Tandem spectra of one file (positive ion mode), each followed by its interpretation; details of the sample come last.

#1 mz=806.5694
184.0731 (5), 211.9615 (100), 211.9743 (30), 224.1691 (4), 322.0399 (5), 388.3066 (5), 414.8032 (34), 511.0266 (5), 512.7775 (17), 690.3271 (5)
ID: Ion formula probably C46H81NO8P+. Some main peaks are unassigned, so the spectrum may be mixed. RT 4.7 min.

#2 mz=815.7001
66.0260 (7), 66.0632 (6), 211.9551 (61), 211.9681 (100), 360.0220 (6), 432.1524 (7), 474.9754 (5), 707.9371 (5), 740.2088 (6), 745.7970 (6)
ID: Ion formula probably C47H96N2O6P+. Some main peaks are unassigned, so the spectrum may be mixed. RT 4.9 min.

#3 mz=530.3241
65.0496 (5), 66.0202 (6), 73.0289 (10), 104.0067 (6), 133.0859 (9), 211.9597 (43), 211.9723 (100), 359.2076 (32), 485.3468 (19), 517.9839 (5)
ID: Small ions: 133.0859 C6H13O3+, 73.0289 C3H5O2+. Formula: undetermined. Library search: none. RT 4.9 min.

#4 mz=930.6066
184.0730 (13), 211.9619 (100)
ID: Ion formula probably C49H89NO13P+. Some main peaks are unassigned, so the spectrum may be mixed. RT 5.2 min.

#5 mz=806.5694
65.9868 (7), 184.0732 (9, C5H15NO4P+), 211.9589 (100), 211.9718 (37), 414.8021 (23), 512.7785 (9), 602.9144 (6)
ID: Ion C46H81NO8P+, likely [M+H]+ of C46H80NO8P; structure open. Likely class: Glycerophospholipids. RT 5.5 min.

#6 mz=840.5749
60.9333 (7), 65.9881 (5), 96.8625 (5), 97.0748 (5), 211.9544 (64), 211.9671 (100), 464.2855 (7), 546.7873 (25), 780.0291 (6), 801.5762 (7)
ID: Ion formula probably C46H83NO10P+. RT 5.5 min.

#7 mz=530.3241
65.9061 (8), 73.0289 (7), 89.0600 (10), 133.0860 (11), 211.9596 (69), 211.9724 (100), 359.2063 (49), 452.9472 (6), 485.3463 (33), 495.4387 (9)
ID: Small ions: 133.0860 C6H13O3+, 89.0600 C4H9O2+, 73.0289 C3H5O2+. Formula: undetermined. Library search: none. RT 5.7 min.

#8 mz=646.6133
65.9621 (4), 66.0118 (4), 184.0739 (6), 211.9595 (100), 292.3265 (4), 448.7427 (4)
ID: Likely inorganic or metal-containing ion. RT 5.7 min.

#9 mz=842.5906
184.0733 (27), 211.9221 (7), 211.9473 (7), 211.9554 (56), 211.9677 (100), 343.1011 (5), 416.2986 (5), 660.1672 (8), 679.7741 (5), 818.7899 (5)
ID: Ion formula probably C46H85NO10P+. RT 6.0 min.

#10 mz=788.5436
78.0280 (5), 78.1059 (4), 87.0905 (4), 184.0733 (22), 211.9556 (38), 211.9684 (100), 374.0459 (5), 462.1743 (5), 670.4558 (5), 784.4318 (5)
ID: Ion formula probably C42H79NO10P+. RT 6.1 min.

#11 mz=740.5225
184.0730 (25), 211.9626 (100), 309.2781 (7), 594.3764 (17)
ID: Ion formula probably C41H75NO8P+. This spectrum alone may not be enough to confirm it. Some main peaks are unassigned, so the spectrum may be mixed. RT 6.2 min.

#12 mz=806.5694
65.9255 (5), 184.0729 (12, C5H15NO4P+), 196.8382 (7), 211.9603 (100), 211.9734 (40), 217.2319 (6), 226.1759 (6), 233.2551 (6), 414.8044 (38), 512.7780 (11)
ID: Ion C46H81NO8P+, likely [M+H]+ of C46H80NO8P; structure open. Likely class: Glycerophospholipids. RT 6.3 min.

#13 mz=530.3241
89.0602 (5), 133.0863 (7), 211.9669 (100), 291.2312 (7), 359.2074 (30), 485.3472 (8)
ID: Small ions: 133.0863 C6H13O3+, 89.0602 C4H9O2+. Formula: undetermined. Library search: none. RT 6.5 min.

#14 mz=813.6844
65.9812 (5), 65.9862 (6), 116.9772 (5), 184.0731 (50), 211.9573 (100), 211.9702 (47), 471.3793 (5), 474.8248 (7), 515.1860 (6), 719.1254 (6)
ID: Ion formula probably C47H94N2O6P+. Some main peaks are unassigned, so the spectrum may be mixed. RT 6.6 min.

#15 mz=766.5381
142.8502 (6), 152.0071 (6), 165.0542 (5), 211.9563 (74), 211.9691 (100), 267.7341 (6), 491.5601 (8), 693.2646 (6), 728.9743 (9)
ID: Ion formula probably C43H77NO8P+. Some main peaks are unassigned, so the spectrum may be mixed. RT 6.9 min.

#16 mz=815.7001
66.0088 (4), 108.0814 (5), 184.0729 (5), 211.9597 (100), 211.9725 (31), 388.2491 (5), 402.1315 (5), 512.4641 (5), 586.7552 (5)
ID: Ion formula probably C47H96N2O6P+. RT 6.9 min.

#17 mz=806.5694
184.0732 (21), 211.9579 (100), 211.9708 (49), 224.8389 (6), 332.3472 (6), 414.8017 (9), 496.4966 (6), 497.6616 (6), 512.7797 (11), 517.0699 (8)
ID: Ion formula probably C46H81NO8P+. This scan alone may not settle the call. RT 7.0 min.

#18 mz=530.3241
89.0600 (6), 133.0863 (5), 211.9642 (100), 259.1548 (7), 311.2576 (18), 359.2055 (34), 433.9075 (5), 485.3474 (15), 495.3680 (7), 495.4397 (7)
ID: Small ions: 133.0863 C6H13O3+, 89.0600 C4H9O2+. Formula: undetermined. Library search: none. RT 7.1 min.

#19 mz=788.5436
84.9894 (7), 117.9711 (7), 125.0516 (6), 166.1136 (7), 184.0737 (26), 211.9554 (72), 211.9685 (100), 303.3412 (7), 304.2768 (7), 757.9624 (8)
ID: Ion formula probably C42H79NO10P+. RT 7.1 min.

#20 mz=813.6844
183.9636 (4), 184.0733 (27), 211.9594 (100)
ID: Ion formula probably C47H94N2O6P+. Some main peaks are unassigned, so the spectrum may be mixed. RT 7.5 min.

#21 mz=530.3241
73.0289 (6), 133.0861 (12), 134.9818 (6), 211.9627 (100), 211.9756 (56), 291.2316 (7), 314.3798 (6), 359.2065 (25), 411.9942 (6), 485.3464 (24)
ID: Small ions: 133.0861 C6H13O3+, 73.0289 C3H5O2+. Formula: undetermined. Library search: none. RT 7.5 min.

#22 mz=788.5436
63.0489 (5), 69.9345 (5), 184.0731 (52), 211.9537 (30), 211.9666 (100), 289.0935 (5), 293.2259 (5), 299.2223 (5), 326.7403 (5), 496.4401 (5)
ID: Ion formula probably C42H79NO10P+. RT 7.6 min.

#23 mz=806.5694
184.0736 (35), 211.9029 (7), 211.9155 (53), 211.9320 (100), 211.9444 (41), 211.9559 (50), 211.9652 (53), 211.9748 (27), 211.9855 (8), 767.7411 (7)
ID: Ion formula C46H81NO8P+; adduct and structure open. This scan alone may not settle the call. Some main peaks are unassigned, so the spectrum may be mixed. RT 7.9 min.

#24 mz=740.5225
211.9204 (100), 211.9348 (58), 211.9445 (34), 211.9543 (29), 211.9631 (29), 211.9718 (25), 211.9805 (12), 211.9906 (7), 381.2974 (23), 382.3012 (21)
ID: Ion formula probably C41H75NO8P+. This scan alone may not settle the call. Some main peaks are unassigned, so the spectrum may be mixed. RT 7.9 min.

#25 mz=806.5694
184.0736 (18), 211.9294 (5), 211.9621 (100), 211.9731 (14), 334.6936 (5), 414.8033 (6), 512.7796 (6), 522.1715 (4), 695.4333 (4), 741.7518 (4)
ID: Ion formula probably C46H81NO8P+. This scan alone may not settle the call. Some main peaks are unassigned, so the spectrum may be mixed. RT 8.3 min.

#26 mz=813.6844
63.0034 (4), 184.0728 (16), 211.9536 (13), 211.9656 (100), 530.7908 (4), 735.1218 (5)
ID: Ion formula probably C47H94N2O6P+. This scan alone may not settle the call. Some main peaks are unassigned, so the spectrum may be mixed. RT 8.6 min.

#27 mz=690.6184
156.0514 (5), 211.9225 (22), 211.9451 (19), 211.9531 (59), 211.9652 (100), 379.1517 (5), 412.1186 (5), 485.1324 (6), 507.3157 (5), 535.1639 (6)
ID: Likely inorganic or metal-containing ion. This scan alone may not settle the call. RT 8.7 min.

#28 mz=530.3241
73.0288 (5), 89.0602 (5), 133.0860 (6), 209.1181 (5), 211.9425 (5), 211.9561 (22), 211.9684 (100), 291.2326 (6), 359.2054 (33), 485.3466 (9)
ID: Small ions: 133.0860 C6H13O3+, 89.0602 C4H9O2+, 73.0288 C3H5O2+. Formula: undetermined. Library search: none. RT 8.8 min.

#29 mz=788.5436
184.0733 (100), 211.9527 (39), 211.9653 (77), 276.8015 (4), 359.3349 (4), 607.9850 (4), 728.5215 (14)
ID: Ion formula C42H79NO10P+; adduct and structure open. RT 8.8 min.

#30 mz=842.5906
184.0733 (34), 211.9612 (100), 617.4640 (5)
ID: Ion formula probably C46H85NO10P+. RT 9.0 min.

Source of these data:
Organism: Saccharomyces cerevisiae
Instrument: Q Exactive
Material: yeast lipid extract spiked with target lipid standards
Method: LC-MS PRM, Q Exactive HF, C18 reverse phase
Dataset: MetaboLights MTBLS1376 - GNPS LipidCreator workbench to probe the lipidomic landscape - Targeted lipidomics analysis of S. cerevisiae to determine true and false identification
